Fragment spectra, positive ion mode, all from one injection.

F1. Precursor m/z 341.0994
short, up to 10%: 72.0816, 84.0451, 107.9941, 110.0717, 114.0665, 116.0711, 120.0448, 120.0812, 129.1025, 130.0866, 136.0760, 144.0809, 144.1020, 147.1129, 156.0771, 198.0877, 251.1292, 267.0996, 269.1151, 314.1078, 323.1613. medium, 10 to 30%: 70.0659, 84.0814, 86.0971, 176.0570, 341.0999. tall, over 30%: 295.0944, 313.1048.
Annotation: Likely formula C15H12N6O4 ([M+H]+, ion C15H13N6O4+). Likely class: Pteridines and derivatives. It comes off at 555 s.
Peak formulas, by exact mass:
  110.0717 C5H8N3+
  120.0448 C7H6NO+
  176.0570 C7H6N5O+ (loss of C8H7NO3)
  267.0996 C13H11N6O+ (loss of C2H2O3)
  269.1151 C13H13N6O+ (loss of C2O3)
  295.0944 C14H11N6O2+ (loss of CH2O2)
  313.1048 C14H13N6O3+ (loss of CO)
  341.0999 precursor
Possible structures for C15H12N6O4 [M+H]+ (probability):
  Nc1nc2ncc(CN(C=O)c3ccc(C(=O)O)cc3)nc2c(=O)[nH]1 (44%)
  Nc1nc2ncc(CNc3ccc(C(=O)C(=O)O)cc3)nc2c(=O)[nH]1 (12%)
  Nc1nc2ncc(CNc3ccc(C(=O)OC=O)cc3)nc2c(=O)[nH]1 (in silico) (3%)
  something else (41%)

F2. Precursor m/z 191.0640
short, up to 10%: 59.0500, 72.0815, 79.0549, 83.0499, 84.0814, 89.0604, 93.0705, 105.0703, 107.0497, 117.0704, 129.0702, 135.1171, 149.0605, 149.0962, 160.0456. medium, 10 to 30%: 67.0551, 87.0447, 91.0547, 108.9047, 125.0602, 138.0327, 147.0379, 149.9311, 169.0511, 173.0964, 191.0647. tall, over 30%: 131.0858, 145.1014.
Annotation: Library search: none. No confident formula. By mass alone: 131.0858 C10H11+, 129.0702 C10H9+, 105.0703 C8H9+, 91.0547 C7H7+, 79.0549 C6H7+. It comes off at 560 s.

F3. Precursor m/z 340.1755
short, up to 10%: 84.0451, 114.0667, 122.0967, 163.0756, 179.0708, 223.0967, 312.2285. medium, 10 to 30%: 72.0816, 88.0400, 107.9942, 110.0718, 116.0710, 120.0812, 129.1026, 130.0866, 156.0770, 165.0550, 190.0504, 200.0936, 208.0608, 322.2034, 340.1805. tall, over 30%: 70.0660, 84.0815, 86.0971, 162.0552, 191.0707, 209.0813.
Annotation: Likely formula C17H25NO6 ([M+H]+, ion C17H26NO6+). It comes off at 560 s.
Peak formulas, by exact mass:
  70.0660 C4H8N+
  72.0816 C4H10N+
  84.0451 C4H6NO+
  84.0815 C5H10N+
  86.0971 C5H12N+
  88.0400 C3H6NO2+
  116.0710 C5H10NO2+
  120.0812 C8H10N+
  122.0967 C8H12N+
  130.0866 C6H12NO2+
  162.0552 C9H8NO2+ (loss of C8H18O4)
  163.0756 C10H11O2+ (loss of C7H15NO4)
  165.0550 C9H9O3+ (loss of C8H17NO3)
  179.0708 C10H11O3+ (loss of C7H15NO3)
  191.0707 C11H11O3+ (loss of C6H15NO3)
  200.0936 C9H14NO4+ (loss of C8H12O2)
  208.0608 C10H10NO4+ (loss of C7H16O2)
  209.0813 C11H13O4+ (loss of C6H13NO2)
  223.0967 C12H15O4+ (loss of C5H11NO2)
  340.1805 precursor

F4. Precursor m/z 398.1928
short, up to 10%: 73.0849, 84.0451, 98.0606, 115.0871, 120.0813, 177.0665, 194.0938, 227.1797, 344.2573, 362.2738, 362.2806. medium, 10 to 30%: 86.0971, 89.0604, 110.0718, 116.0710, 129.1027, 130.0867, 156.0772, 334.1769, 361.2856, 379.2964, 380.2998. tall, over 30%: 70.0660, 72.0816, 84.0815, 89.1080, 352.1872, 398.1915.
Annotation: Ion formula probably C18H28N3O7+. It comes off at 559 s.
Peak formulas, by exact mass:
  70.0660 C4H8N+
  72.0816 C4H10N+
  84.0451 C4H6NO+
  84.0815 C5H10N+
  86.0971 C5H12N+
  89.0604 C4H9O2+
  89.1080 C4H13N2+
  98.0606 C5H8NO+
  110.0718 C5H8N3+
  115.0871 C5H11N2O+
  116.0710 C5H10NO2+
  120.0813 C8H10N+
  129.1027 C6H13N2O+
  130.0867 C6H12NO2+
  156.0772 C6H10N3O2+
  177.0665 C9H9N2O2+
  194.0938 C9H12N3O2+
  227.1797 C17H23+ (loss of CH5N3O7)
  334.1769 C17H24N3O4+ (loss of CH2O2 + H2O)
  352.1872 C17H26N3O5+ (loss of CH2O2)
  398.1915 precursor

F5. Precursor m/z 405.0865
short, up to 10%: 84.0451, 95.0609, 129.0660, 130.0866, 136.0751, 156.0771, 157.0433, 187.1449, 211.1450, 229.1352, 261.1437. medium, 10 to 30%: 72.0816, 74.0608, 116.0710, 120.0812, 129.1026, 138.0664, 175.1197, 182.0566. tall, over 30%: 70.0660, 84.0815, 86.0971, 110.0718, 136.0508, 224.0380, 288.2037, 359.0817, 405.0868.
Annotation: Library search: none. Ranked ion formulas (unconfirmed): C17H17N4O6S+ (score 0.48, explains 89%); C20H14ClN6O2+ (score 0.15, explains 86%). Neutral losses: CH2O2 to 359.0817. By mass alone: 156.0771 C6H10N3O2+, 138.0664 C6H8N3O+, 129.0660 C5H9N2O2+, 120.0812 C8H10N+, 116.0710 C5H10NO2+, 95.0609 C5H7N2+, 86.0971 C5H12N+, 84.0815 C5H10N+, 84.0451 C4H6NO+, 74.0608 C3H8NO+, 72.0816 C4H10N+, 70.0660 C4H8N+. It comes off at 553 s.

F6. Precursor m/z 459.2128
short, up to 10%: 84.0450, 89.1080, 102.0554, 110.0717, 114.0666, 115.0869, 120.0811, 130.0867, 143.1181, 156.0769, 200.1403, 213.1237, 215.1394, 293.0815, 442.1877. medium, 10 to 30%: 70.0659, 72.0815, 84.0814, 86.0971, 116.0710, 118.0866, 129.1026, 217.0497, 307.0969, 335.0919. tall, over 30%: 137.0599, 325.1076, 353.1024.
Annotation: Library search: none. No confident formula. By mass alone: 118.0866 C5H12NO2+, 116.0710 C5H10NO2+, 110.0717 C5H8N3+, 89.1080 C4H13N2+, 86.0971 C5H12N+, 84.0814 C5H10N+, 72.0815 C4H10N+, 70.0659 C4H8N+. It comes off at 556 s.

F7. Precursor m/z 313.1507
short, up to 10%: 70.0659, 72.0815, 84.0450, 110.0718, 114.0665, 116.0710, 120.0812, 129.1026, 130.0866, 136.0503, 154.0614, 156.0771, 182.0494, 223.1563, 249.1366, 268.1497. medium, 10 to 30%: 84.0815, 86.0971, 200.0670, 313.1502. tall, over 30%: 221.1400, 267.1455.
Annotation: Ion formula probably C13H21N4O5+. Likely class: Carboxylic acids and derivatives. It comes off at 557 s.
Peak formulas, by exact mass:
  70.0659 C4H8N+
  72.0815 C4H10N+
  84.0815 C5H10N+
  86.0971 C5H12N+
  110.0718 C5H8N3+
  154.0614 C6H8N3O2+ (loss of C7H13NO3)
  200.0670 C7H10N3O4+ (loss of C6H11NO)
  267.1455 C12H19N4O3+ (loss of CH2O2)
  313.1502 precursor

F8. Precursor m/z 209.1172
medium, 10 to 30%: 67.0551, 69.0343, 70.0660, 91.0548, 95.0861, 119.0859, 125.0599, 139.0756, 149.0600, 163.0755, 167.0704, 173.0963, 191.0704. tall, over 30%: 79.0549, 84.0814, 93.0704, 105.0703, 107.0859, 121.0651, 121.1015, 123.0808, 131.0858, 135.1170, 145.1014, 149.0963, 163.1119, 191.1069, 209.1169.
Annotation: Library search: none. No confident formula. Neutral losses: H2O to 191.1069, CH2O2 to 163.1119, C2H4O2 to 149.0963, C2H2O3 to 135.1170. By mass alone: 145.1014 C11H13+, 135.1170 C10H15+, 131.0858 C10H11+, 121.1015 C9H13+, 119.0859 C9H11+, 107.0859 C8H11+, 105.0703 C8H9+, 95.0861 C7H11+, 93.0704 C7H9+, 91.0548 C7H7+, 84.0814 C5H10N+, 79.0549 C6H7+, 70.0660 C4H8N+, 69.0343 C4H5O+, 67.0551 C5H7+. It comes off at 560 s.

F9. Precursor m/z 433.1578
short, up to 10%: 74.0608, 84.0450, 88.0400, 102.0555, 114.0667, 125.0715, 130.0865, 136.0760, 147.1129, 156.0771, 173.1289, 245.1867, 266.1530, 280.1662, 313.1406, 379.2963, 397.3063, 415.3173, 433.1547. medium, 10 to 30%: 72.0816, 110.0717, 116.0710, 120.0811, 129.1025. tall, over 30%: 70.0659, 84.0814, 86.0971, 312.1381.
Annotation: Ion formula probably C19H26N2NaO8+. Another ion of the same compound would help confirm this. It comes off at 557 s.
Peak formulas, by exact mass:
  70.0659 C4H8N+
  72.0816 C4H10N+
  74.0608 C3H8NO+
  84.0450 C4H6NO+
  84.0814 C5H10N+
  86.0971 C5H12N+
  88.0400 C3H6NO2+
  102.0555 C4H8NO2+
  116.0710 C5H10NO2+
  120.0811 C8H10N+
  125.0715 C6H9N2O+
  129.1025 C6H13N2O+
  130.0865 C6H12NO2+
  136.0760 C8H10NO+
  147.1129 C6H15N2O2+
  173.1289 C8H17N2O2+
  266.1530 C16H21NNaO+ (loss of C3H5NO7)
  433.1547 precursor

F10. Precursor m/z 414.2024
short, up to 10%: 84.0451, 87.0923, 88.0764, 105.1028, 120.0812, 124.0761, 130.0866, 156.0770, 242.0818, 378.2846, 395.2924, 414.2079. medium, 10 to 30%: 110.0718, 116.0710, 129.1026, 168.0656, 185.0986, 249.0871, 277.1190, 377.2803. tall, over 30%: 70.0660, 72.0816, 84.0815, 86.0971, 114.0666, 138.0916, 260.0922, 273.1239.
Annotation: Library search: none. Ranked ion formulas (unconfirmed): C22H28N3O5+ (score 0.51, explains 90%). If right, neutral C22H27N3O5, [M+H]+. Under C22H28N3O5+: main product ions: 277.1190 C14H17N2O4+, 273.1239 C15H17N2O3+, 260.0922 C14H14NO4+, 249.0871 C12H13N2O4+, 242.0818 C14H12NO3+, 168.0656 C8H10NO3+, 156.0770 C6H10N3O2+, 138.0916 C8H12NO+, 130.0866 C6H12NO2+, 129.1026 C6H13N2O+, 124.0761 C7H10NO+, 120.0812 C8H10N+, 116.0710 C5H10NO2+, 114.0666 C4H8N3O+, 110.0718 C5H8N3+, 105.1028 C4H13N2O+, 88.0764 C4H10NO+, 87.0923 C4H11N2+, 86.0971 C5H12N+, 84.0815 C5H10N+, 84.0451 C4H6NO+, 72.0816 C4H10N+, 70.0660 C4H8N+. It comes off at 553 s.

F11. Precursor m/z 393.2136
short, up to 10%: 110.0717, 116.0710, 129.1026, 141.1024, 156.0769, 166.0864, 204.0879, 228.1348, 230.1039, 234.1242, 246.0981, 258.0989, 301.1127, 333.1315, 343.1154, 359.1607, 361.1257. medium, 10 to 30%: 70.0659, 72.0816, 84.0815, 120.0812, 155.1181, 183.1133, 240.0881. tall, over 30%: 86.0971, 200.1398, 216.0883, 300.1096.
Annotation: Tentatively Leu-Asn-Phe, CC(C)CC(N)C(=O)NC(CC(N)=O)C(=O)NC(Cc1ccccc1)C(=O)O or a related isomer (C19H28N4O5, [M+H]+). It comes off at 562 s.
Peak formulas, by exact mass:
  70.0659 C4H8N+
  72.0816 C4H10N+
  84.0815 C5H10N+
  86.0971 C5H12N+
  110.0717 C5H8N3+
  116.0710 C5H10NO2+
  120.0812 C8H10N+
  129.1026 C6H13N2O+
  141.1024 C7H13N2O+
  155.1181 C8H15N2O+
  156.0769 C6H10N3O2+
  166.0864 C9H12NO2+
  183.1133 C9H15N2O2+
  200.1398 C9H18N3O2+ (loss of C10H11NO3)
  204.0879 C8H14NO5+ (loss of C11H15N3)
  216.0883 C9H14NO5+ (loss of C10H15N3)
  228.1348 C10H18N3O3+ (loss of C9H11NO2)
  230.1039 C10H16NO5+ (loss of C9H13N3)
  234.1242 C12H16N3O2+ (loss of C7H13NO3)
  240.0881 C11H14NO5+ (loss of C8H15N3)

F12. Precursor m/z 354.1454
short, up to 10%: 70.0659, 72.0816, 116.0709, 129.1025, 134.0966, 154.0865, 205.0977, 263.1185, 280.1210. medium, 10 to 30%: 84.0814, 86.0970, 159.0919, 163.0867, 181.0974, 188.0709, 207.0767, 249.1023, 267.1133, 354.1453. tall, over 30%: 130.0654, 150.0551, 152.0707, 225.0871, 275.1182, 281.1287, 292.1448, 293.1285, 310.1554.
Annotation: Likely formula C19H19N3O4 ([M+H]+, ion C19H20N3O4+). It comes off at 562 s.
Peak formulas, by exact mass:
  70.0659 C4H8N+
  72.0816 C4H10N+
  84.0814 C5H10N+
  86.0970 C5H12N+
  116.0709 C5H10NO2+
  129.1025 C6H13N2O+
  130.0654 C9H8N+
  134.0966 C9H12N+
  150.0551 C8H8NO2+
  152.0707 C8H10NO2+
  154.0865 C8H12NO2+
  159.0919 C10H11N2+ (loss of C9H9NO4)
  163.0867 C9H11N2O+ (loss of C10H9NO3)
  181.0974 C9H13N2O2+ (loss of C10H7NO2)
  188.0709 C11H10NO2+ (loss of C8H10N2O2)
  205.0977 C11H13N2O2+ (loss of C8H7NO2)
  207.0767 C10H11N2O3+ (loss of C9H9NO)
  225.0871 C10H13N2O4+ (loss of C9H7N)
  249.1023 C16H13N2O+ (loss of C3H7NO3)
  263.1185 C17H15N2O+ (loss of C2H5NO3)
  267.1133 C16H15N2O2+ (loss of C3H5NO2)
  275.1182 C18H15N2O+ (loss of CH5NO3)
  281.1287 C17H17N2O2+ (loss of C2H3NO2)
  292.1448 C18H18N3O+ (loss of CH2O3)
  293.1285 C18H17N2O2+ (loss of CH3NO2)
  310.1554 C18H20N3O2+ (loss of CO2)
  354.1453 precursor
Possible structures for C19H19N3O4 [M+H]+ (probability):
  Cc1ncc(CO)c(C2NC(C(=O)O)Cc3c2[nH]c2ccccc32)c1O (46%)
  Cc1ncc(CO)c(C=NC(Cc2c[nH]c3ccccc23)C(=O)O)c1O (9%)
  O=C(O)C1=CC(=CC=NC(Cc2c[nH]c3ccccc23)C(=O)O)CCN1 (3%)
  something else (42%)

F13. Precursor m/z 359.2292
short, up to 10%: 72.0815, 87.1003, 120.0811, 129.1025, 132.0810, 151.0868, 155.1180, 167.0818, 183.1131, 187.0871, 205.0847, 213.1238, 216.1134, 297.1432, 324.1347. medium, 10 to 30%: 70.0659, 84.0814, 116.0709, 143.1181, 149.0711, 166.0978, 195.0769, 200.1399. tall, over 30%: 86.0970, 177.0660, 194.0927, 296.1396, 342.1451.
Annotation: Tentatively Asn-Leu-Ile, CCC(C)C(NC(=O)C(CC(C)C)NC(=O)C(N)CC(N)=O)C(=O)O or a related isomer (C16H30N4O5, [M+H]+). This scan alone may not settle the call. It comes off at 554 s.
Peak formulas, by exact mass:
  70.0659 C4H8N+
  72.0815 C4H10N+
  84.0814 C5H10N+
  86.0970 C5H12N+
  116.0709 C5H10NO2+
  120.0811 C8H10N+
  129.1025 C6H13N2O+
  132.0810 C9H10N+
  143.1181 C7H15N2O+
  149.0711 C8H9N2O+
  151.0868 C8H11N2O+
  155.1180 C8H15N2O+
  166.0978 C8H12N3O+ (loss of C8H19NO4)
  167.0818 C8H11N2O2+ (loss of C8H20N2O3)
  177.0660 C9H9N2O2+ (loss of C7H22N2O3)
  183.1131 C9H15N2O2+ (loss of C7H16N2O3)
  187.0871 C11H11N2O+ (loss of C5H20N2O4)
  194.0927 C9H12N3O2+ (loss of C7H19NO3)
  195.0769 C9H11N2O3+ (loss of C7H20N2O2)
  200.1399 C9H18N3O2+ (loss of C7H13NO3)
  213.1238 C10H17N2O3+ (loss of C6H14N2O2)

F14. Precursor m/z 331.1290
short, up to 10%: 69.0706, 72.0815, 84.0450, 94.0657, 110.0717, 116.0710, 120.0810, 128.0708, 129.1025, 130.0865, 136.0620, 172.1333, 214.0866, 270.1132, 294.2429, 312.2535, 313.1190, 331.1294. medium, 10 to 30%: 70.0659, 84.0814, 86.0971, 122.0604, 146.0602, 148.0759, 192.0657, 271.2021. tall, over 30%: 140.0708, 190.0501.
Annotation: Ion formula probably C12H24N2NaO5S+. Another ion of the same compound would help confirm this. It comes off at 562 s.
Peak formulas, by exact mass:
  70.0659 C4H8N+
  72.0815 C4H10N+
  84.0814 C5H10N+
  86.0971 C5H12N+
  116.0710 C5H10NO2+
  120.0810 C8H10N+
  122.0604 C7H8NO+
  129.1025 C6H13N2O+
  140.0708 C7H10NO2+ (loss of C5H14NNaO3S)
  146.0602 C9H8NO+ (loss of C3H16NNaO4S)
  148.0759 C9H10NO+ (loss of C3H14NNaO4S)
  313.1190 C12H22N2NaO4S+ (loss of H2O)
  331.1294 precursor

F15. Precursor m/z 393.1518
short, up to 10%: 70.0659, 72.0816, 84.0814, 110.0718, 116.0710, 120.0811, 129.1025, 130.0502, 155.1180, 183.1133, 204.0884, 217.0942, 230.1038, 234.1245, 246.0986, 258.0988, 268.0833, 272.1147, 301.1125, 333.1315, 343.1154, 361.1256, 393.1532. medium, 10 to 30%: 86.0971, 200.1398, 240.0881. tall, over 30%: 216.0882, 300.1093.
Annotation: Tentatively COC(=O)NC(C(=O)OC)C(O)Cc1c(C)nc2n(C)c3nc[nH]c3c(=O)n12 (C16H20N6O6, [M+H]+). It comes off at 560 s.
Peak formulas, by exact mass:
  70.0659 C4H8N+
  72.0816 C4H10N+
  84.0814 C5H10N+
  86.0971 C5H12N+
  120.0811 C8H10N+
  300.1093 C14H14N5O3+ (loss of C2H7NO3)
  393.1532 precursor
Possible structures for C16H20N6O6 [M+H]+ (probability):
  COC(=O)NC(C(=O)OC)C(O)Cc1c(C)nc2n(C)c3nc[nH]c3c(=O)n12 (53%)
  something else (47%)

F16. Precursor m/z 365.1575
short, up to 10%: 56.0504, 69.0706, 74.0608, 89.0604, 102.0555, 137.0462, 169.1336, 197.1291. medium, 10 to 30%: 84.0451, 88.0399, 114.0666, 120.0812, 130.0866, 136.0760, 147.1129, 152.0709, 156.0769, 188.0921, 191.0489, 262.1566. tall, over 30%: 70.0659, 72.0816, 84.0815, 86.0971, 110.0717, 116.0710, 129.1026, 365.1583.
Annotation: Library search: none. Ranked ion formulas (unconfirmed): C15H21N6O5+ (score 0.22, explains 100%). By mass alone: 156.0769 C6H10N3O2+, 147.1129 C6H15N2O2+, 120.0812 C8H10N+, 116.0710 C5H10NO2+, 114.0666 C4H8N3O+, 102.0555 C4H8NO2+, 89.0604 C4H9O2+, 88.0399 C3H6NO2+, 86.0971 C5H12N+, 84.0815 C5H10N+, 84.0451 C4H6NO+, 74.0608 C3H8NO+, 72.0816 C4H10N+, 70.0659 C4H8N+, 69.0706 C5H9+, 56.0504 C3H6N+. It comes off at 560 s.

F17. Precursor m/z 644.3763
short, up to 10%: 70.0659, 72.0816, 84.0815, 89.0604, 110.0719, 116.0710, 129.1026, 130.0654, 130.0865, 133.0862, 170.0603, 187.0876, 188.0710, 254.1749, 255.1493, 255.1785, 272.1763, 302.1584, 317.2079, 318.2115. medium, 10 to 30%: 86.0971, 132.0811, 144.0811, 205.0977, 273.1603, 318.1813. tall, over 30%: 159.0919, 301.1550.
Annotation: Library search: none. No confident formula. By mass alone: 159.0919 C10H11N2+, 144.0811 C10H10N+, 132.0811 C9H10N+, 130.0654 C9H8N+, 89.0604 C4H9O2+, 86.0971 C5H12N+, 84.0815 C5H10N+. It comes off at 558 s.

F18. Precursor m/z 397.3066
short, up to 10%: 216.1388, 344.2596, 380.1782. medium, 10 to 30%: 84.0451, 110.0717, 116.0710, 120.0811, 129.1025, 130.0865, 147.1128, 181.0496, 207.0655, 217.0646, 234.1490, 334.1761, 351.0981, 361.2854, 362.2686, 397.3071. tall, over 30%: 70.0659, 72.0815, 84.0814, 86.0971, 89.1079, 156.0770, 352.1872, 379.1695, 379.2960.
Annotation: Likely formula C22H40N2O4 ([M+H]+, ion C22H41N2O4+). It comes off at 556 s.
Peak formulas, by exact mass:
  70.0659 C4H8N+
  72.0815 C4H10N+
  84.0451 C4H6NO+
  84.0814 C5H10N+
  86.0971 C5H12N+
  89.1079 C4H13N2+
  116.0710 C5H10NO2+
  120.0811 C8H10N+
  129.1025 C6H13N2O+
  130.0865 C6H12NO2+
  147.1128 C6H15N2O2+
  181.0496 C9H9O4+
  207.0655 C11H11O4+ (loss of C11H30N2)
  216.1388 C14H18NO+ (loss of C8H23NO3)
  344.2596 C22H34NO2+ (loss of 2 H2O + NH3)
  361.2854 C22H37N2O2+ (loss of 2 H2O)
  362.2686 C22H36NO3+ (loss of H2O + NH3)
  379.2960 C22H39N2O3+ (loss of H2O)
  397.3071 precursor

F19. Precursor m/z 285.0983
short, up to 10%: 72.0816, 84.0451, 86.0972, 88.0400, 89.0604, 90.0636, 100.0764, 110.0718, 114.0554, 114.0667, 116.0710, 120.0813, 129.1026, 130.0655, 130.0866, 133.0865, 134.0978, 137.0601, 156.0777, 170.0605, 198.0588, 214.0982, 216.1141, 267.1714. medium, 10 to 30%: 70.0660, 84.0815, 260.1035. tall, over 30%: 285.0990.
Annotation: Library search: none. No confident formula. By mass alone: 134.0978 C9H12N+, 133.0865 C6H13O3+, 130.0655 C9H8N+, 120.0813 C8H10N+, 116.0710 C5H10NO2+, 114.0554 C5H8NO2+, 100.0764 C5H10NO+, 89.0604 C4H9O2+, 88.0400 C3H6NO2+, 84.0815 C5H10N+, 84.0451 C4H6NO+, 72.0816 C4H10N+, 70.0660 C4H8N+. It comes off at 561 s.

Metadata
Sample origin: Mus musculus
Acquired on: Q-Exactive
Study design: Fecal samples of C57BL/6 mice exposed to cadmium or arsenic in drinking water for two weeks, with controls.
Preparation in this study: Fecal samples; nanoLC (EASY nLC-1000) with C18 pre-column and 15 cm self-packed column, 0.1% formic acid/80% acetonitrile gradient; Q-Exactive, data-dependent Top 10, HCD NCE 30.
Sample metadata: strain: C57BL/6; method: nanoLC Q-Exactive positive DDA; medium: drinking water; time: 2 weeks exposure; material: feces
Title: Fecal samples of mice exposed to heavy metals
